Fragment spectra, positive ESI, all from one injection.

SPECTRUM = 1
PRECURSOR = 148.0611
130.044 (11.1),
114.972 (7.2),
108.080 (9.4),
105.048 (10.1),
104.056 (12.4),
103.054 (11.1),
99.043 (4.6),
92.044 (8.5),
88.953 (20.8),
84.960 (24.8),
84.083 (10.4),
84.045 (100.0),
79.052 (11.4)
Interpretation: Composition C5H10NO4+; not identified further. This scan alone may not settle the call. Some main peaks are unassigned, so the spectrum may be mixed. RT 0.9 min.

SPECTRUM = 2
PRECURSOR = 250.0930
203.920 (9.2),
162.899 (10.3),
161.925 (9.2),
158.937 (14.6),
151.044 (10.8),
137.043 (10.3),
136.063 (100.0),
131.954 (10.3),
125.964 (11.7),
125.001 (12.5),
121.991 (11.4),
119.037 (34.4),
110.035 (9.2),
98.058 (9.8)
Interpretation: Composition C10H12N5O3+; not identified further. Class: Imidazopyrimidines. RT 1.0 min.
Assigned peaks: 110.035: C4H4N3O+ (loss of C6H8N2O2)
Candidates, with the chance of each: Adenosine, Nc1ncnc2c1ncn2C1OC(CO)C(O)C1O as [M+H-H2O]+: 0.26 | 3-(6-aminopurin-9-yl)-2-oxabicyclo[3.1.0]hexane-4,6-diol, Nc1ncnc2c1ncn2C1OC2C(O)C2C1O as [M+H]+: 0.04 | not listed: 0.70

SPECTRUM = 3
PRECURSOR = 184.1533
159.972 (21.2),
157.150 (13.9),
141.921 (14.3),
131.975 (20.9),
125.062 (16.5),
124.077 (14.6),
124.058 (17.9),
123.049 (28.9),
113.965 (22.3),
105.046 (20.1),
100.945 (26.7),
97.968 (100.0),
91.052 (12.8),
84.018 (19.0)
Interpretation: Likely inorganic or metal-containing ion. This scan alone may not settle the call. RT 1.0 min.

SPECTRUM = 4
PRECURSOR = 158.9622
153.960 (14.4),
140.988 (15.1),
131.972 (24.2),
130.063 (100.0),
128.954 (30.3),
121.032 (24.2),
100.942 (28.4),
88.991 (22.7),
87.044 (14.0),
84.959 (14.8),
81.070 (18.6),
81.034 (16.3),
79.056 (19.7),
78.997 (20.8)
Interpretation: Likely inorganic or metal-containing ion. This scan alone may not settle the call. RT 1.1 min.

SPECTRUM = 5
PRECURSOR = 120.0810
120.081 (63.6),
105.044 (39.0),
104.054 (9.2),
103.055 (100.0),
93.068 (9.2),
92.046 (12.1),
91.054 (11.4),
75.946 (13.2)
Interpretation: Composition C8H10N+; not identified further. This scan alone may not settle the call. RT 1.1 min.
Assigned peaks: 91.054: C7H7+ (loss of CH3N) | 103.055: C8H7+ (loss of NH3) | 120.081: C8H10N+ (precursor)

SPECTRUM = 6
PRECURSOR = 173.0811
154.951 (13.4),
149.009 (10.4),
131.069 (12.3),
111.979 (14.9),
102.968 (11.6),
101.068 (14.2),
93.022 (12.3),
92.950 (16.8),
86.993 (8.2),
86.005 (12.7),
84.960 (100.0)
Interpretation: Likely inorganic or metal-containing ion. This scan alone may not settle the call. RT 1.2 min.

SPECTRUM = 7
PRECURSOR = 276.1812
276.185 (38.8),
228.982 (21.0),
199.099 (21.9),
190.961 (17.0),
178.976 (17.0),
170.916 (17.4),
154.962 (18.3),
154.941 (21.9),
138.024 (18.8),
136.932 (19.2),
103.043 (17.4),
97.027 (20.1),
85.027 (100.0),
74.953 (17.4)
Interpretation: Ion formula probably C13H26NO5+. This scan alone may not settle the call. Some main peaks are unassigned, so the spectrum may be mixed. RT 1.3 min.

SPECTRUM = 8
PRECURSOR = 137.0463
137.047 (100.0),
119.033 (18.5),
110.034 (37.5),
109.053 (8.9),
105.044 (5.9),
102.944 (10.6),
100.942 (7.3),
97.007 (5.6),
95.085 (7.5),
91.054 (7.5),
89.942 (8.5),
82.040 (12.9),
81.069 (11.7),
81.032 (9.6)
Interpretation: Ion C5H5N4O+, likely [M+H]+ of C5H4N4O; structure open. RT 1.3 min.

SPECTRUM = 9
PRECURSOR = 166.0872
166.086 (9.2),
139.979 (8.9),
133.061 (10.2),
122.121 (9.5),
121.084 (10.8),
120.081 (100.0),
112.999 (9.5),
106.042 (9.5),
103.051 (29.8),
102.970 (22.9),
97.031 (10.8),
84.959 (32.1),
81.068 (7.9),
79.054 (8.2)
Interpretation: Ion formula probably C9H12NO2+. This scan alone may not settle the call. Some main peaks are unassigned, so the spectrum may be mixed. RT 1.3 min.

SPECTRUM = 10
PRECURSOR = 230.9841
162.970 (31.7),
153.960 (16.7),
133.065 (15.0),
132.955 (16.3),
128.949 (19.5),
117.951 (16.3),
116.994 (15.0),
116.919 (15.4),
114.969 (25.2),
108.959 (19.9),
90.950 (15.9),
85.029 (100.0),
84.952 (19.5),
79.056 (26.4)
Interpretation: No annotation. RT 1.4 min.

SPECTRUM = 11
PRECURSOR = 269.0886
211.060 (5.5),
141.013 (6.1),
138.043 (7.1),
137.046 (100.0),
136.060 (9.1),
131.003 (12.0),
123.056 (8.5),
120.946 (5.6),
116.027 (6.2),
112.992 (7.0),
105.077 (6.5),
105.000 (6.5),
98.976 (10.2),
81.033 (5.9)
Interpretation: Ion formula probably C10H13N4O5+. RT 1.4 min.
Assigned peaks: 81.033: C5H5O+ (loss of C5H8N4O4) | 123.056: C6H7N2O+ (loss of C4H6N2O4) | 136.060: C4H10NO4+ (loss of C6H3N3O) | 137.046: C5H5N4O+ (loss of C5H8O4)
Candidates for C10H12N4O5 [M+H]+, with the chance of each: Allopurinol riboside, OCC1OC(n2ncc3c(O)ncnc32)C(O)C1O: 0.07 | Inosine, O=c1nc[nH]c2c1ncn2C1OC(CO)C(O)C1O: 0.03 | not listed: 0.90

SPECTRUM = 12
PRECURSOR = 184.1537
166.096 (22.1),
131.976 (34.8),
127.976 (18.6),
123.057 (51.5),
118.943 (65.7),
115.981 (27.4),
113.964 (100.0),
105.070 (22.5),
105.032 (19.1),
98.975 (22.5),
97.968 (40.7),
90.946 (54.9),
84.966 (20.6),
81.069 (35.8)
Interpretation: Likely inorganic or metal-containing ion. This scan alone may not settle the call. RT 1.4 min.

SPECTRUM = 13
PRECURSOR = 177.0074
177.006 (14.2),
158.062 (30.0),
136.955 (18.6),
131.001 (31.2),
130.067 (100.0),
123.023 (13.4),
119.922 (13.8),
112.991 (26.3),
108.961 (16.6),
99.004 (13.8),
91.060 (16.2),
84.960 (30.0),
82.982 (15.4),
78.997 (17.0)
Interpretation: Precursor loses CH2O2 to 131.001, CH2O2 + H2O to 112.991. RT 1.5 min.

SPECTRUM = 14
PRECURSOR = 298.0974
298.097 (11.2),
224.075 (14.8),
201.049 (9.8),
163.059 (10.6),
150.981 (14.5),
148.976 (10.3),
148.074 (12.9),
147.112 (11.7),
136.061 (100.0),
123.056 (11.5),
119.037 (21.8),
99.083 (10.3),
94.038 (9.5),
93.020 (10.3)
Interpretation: Tentatively 5'-methylthioadenosine, CSCC1OC(n2cnc3c(N)ncnc32)C(O)C1O or a related isomer (C11H15N5O3S, [M+H]+). RT 1.9 min.
Assigned peaks: 123.056: C6H7N2O+ (loss of C5H9N3O2S) | 136.061: C5H6N5+ (loss of C6H10O3S) | 298.097: C11H16N5O3S+ (precursor)
Candidates for C11H15N5O3S [M+H]+, with the chance of each: CSC1C(O)C(CO)OC1n1cnc2c(N)ncnc21: 0.21 | 5'-methylthioadenosine, CSCC1OC(n2cnc3c(N)ncnc32)C(O)C1O: 0.09 | CC1(n2cnc3c(N)ncnc32)OC(CO)C(O)C1S: 0.05 | 2-(6-aminopurin-9-yl)-5-(2-sulfanylethyl)oxolane-3,4-diol, Nc1ncnc2c1ncn2C1OC(CCS)C(O)C1O: 0.03 | not listed: 0.62

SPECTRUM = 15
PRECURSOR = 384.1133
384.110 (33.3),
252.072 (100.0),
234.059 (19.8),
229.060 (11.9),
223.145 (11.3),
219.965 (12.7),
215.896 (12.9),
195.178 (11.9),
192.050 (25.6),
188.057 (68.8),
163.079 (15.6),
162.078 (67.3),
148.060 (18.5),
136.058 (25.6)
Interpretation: [M+H]+ of C14H17N5O8; best candidate, uncertain: S-N6-succinyladenosine, O=C(O)CC(Nc1ncnc2c1ncn2C1OC(CO)C(O)C1O)C(=O)O. Class: Purine nucleosides. RT 2.1 min.
Assigned peaks: 192.050: C6H10NO6+ (loss of C8H8N4O2) | 229.060: C12H9N2O3+ (loss of C2H9N3O5)
Candidates for C14H17N5O8 [M+H]+, with the chance of each: S-N6-succinyladenosine, O=C(O)CC(Nc1ncnc2c1ncn2C1OC(CO)C(O)C1O)C(=O)O: 0.52 | not listed: 0.48

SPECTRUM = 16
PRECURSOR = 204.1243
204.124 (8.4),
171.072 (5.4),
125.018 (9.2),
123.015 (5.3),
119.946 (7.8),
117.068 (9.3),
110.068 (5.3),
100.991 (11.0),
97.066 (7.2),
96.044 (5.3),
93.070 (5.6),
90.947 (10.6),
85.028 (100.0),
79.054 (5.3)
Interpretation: Ion formula probably C9H18NO4+. RT 2.3 min.
Assigned peaks: 79.054: C6H7+ (loss of C3H11NO4) | 85.028: C4H5O2+ (loss of C5H13NO2) | 93.070: C7H9+ (loss of C2H9NO4) | 96.044: C5H6NO+ (loss of C4H12O3) | 97.066: C6H9O+ (loss of C3H9NO3) | 204.124: C9H18NO4+ (precursor)
Candidates for C9H18NO4 [M]+, with the chance of each: Acetylcarnitine, CC(=O)OC(CC(=O)O)C[N+](C)(C)C: 0.30 | not listed: 0.70

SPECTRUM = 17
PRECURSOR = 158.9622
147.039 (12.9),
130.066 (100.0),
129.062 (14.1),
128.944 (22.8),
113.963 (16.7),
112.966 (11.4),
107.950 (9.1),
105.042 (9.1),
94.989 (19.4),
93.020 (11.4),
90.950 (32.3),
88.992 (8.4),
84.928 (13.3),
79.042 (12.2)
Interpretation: Likely inorganic or metal-containing ion. This scan alone may not settle the call. RT 2.3 min.

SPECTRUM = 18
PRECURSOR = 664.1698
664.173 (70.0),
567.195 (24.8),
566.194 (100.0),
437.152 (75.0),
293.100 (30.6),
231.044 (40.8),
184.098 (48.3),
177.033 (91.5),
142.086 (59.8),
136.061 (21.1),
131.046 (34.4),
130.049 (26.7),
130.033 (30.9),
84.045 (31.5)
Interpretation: Precursor loses H3PO4 to 566.194. Low-mass fragments fit 84.045 C4H6NO+. RT 2.3 min.

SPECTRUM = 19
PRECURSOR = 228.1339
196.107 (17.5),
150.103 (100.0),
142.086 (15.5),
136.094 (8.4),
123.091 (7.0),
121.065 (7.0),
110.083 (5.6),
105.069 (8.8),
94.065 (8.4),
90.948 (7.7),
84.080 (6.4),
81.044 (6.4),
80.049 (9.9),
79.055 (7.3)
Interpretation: Ion formula probably C10H18N3O3+. This scan alone may not settle the call. RT 2.4 min.
Assigned peaks: 79.055: C6H7+ (loss of C4H11N3O3) | 80.049: C5H6N+ (loss of C5H12N2O3) | 81.044: C4H5N2+ (loss of C6H13NO3) | 84.080: C5H10N+ (loss of C5H8N2O3) | 94.065: C6H8N+ (loss of C4H10N2O3) | 105.069: C8H9+ (loss of C2H9N3O3) | 121.065: C8H9O+ (loss of C2H9N3O2) | 123.091: C7H11N2+ (loss of C3H7NO3) | 142.086: C7H12NO2+ (loss of C3H6N2O) | 150.103: C8H12N3+ (loss of C2H6O3) | 196.107: C9H14N3O2+ (loss of CH4O)

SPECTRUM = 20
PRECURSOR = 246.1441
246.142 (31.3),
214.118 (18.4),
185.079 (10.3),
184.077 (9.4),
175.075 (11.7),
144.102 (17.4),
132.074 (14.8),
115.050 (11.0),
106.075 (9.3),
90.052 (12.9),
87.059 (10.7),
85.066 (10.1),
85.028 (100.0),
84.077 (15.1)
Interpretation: Precursor loses CH4O to 214.118. Low-mass fragments fit 85.066 C5H9O+. RT 2.4 min.

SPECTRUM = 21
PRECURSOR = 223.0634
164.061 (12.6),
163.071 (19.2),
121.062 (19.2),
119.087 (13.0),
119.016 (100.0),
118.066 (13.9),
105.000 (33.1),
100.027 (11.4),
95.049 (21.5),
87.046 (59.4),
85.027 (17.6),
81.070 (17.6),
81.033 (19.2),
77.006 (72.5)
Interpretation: Ion formula probably C8H15O5S+. This spectrum alone may not be enough to confirm it. RT 2.4 min.
Assigned peaks: 77.006: C2H5OS+ (loss of C6H10O4) | 81.033: C5H5O+ (loss of C3H10O4S) | 81.070: C6H9+ (loss of C2H6O5S) | 85.027: C4H5O2+ (loss of C4H10O3S) | 87.046: C4H7O2+ (loss of C4H8O3S) | 95.049: C6H7O+ (loss of C2H8O4S) | 105.000: C3H5O2S+ (loss of C5H10O3) | 119.016: C4H7O2S+ (loss of C4H8O3)
Candidates for C8H14O5S [M+H]+, with the chance of each: methyl 3-(3-methoxy-3-oxopropyl)sulfinylpropanoate, COC(=O)CCS(=O)CCC(=O)OC: 0.33 | not listed: 0.67

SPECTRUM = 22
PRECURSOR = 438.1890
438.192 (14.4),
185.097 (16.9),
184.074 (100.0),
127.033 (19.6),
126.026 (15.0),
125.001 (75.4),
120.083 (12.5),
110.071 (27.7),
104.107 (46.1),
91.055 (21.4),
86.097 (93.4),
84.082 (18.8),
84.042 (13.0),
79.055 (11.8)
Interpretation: Tentatively the lipid LPC 10:3;O2 (C18H32NO9P, [M+H]+). RT 2.4 min.
Assigned peaks: 79.055: C6H7+ | 84.082: C5H10N+ | 86.097: C5H12N+ | 91.055: C7H7+ | 104.107: C5H14NO+ | 125.001: C2H6O4P+ | 185.097: C13H13O+ | 438.192: C18H33NO9P+ (precursor)

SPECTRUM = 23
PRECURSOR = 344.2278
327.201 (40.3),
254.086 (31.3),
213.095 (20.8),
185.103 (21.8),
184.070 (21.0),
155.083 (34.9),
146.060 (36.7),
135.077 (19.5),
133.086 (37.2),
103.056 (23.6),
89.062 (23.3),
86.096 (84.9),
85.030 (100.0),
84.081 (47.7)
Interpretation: Ion formula probably C14H34NO8+. This scan alone may not settle the call. RT 2.4 min.

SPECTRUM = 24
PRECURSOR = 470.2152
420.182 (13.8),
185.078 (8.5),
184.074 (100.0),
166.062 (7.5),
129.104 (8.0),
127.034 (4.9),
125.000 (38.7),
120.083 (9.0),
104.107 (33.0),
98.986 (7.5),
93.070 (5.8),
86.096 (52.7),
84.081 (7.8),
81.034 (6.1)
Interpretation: Tentatively the lipid PC 11:1;O2 (C19H36NO10P, [M+H]+). RT 2.4 min.
Assigned peaks: 81.034: C5H5O+ | 84.081: C5H10N+ | 86.096: C5H12N+ | 93.070: C7H9+ | 104.107: C5H14NO+ | 125.000: C2H6O4P+ | 166.062: C5H13NO3P+ | 184.074: C5H15NO4P+ | 420.182: C18H31NO8P+ (loss of CH6O2)

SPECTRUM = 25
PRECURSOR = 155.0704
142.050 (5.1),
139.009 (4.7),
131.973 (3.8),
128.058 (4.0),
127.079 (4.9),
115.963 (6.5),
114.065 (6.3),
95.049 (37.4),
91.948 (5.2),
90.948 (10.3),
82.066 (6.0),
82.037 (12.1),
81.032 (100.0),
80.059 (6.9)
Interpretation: Ion C8H11O3+, likely [M+H]+ of C8H10O3; structure open. This scan alone may not settle the call. RT 2.4 min.
Assigned peaks: 81.032: C5H5O+ (loss of C3H6O2) | 95.049: C6H7O+ (loss of C2H4O2)
Candidates for C8H10O3 [M+H]+, with the chance of each: methyl 3-(furan-2-yl)propanoate, COC(=O)CCc1ccco1: 0.37 | methyl 3-(furan-3-yl)propanoate, COC(=O)CCc1ccoc1: 0.03 | not listed: 0.60

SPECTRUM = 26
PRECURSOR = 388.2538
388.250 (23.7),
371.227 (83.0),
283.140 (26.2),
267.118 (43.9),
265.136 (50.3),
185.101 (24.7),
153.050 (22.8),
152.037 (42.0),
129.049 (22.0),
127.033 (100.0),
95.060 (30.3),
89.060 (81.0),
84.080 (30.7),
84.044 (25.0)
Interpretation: Ion formula probably C16H38NO9+. This scan alone may not settle the call. RT 2.4 min.

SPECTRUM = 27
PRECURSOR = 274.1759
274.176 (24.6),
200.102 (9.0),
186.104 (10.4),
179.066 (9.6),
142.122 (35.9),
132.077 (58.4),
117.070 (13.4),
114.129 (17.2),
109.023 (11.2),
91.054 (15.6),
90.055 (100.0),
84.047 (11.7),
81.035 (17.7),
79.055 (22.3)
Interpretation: Ion formula probably C12H24N3O4+. Class: Carboxylic acids and derivatives. This scan alone may not settle the call. RT 2.4 min.
Assigned peaks: 79.055: C6H7+ (loss of C6H17N3O4) | 81.035: C5H5O+ (loss of C7H19N3O3) | 90.055: C3H8NO2+ (loss of C9H16N2O2) | 91.054: C7H7+ (loss of C5H17N3O4) | 114.129: C7H16N+ (loss of C5H8N2O4) | 117.070: C9H9+ (loss of C3H15N3O4) | 132.077: C4H10N3O2+ (loss of C8H14O2) | 142.122: C8H16NO+ (loss of C4H8N2O3) | 186.104: C11H12N3+ (loss of CH12O4) | 200.102: C8H14N3O3+ (loss of C4H10O) | 274.176: C12H24N3O4+ (precursor)

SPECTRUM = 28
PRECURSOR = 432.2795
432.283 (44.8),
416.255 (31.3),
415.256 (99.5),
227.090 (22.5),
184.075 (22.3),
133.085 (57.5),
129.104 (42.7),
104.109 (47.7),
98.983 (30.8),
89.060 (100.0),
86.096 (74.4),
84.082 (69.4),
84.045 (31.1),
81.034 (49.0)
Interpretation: Ion formula probably C18H42NO10+. This spectrum alone may not be enough to confirm it. RT 2.4 min.
Assigned peaks: 81.034: C5H5O+ | 89.060: C4H9O2+ | 133.085: C6H13O3+ | 184.075: C12H10NO+ | 227.090: C11H15O5+ | 415.256: C18H39O10+ (loss of NH3) | 432.283: C18H42NO10+ (precursor)

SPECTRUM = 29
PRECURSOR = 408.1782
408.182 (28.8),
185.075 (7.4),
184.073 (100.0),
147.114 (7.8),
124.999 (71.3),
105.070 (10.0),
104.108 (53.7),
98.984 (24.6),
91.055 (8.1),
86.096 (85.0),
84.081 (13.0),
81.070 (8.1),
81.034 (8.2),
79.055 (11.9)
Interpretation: Ion formula probably C17H31NO8P+. RT 2.4 min.
Assigned peaks: 79.055: C6H7+ | 81.034: C5H5O+ | 81.070: C6H9+ | 84.081: C5H10N+ | 86.096: C5H12N+ | 91.055: C7H7+ | 98.984: H4O4P+ | 104.108: C5H14NO+ | 105.070: C8H9+ | 124.999: C2H6O4P+ | 184.073: C5H15NO4P+ | 408.182: C17H31NO8P+ (precursor)

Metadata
Organism: Mus musculus
MS platform: maXis
Run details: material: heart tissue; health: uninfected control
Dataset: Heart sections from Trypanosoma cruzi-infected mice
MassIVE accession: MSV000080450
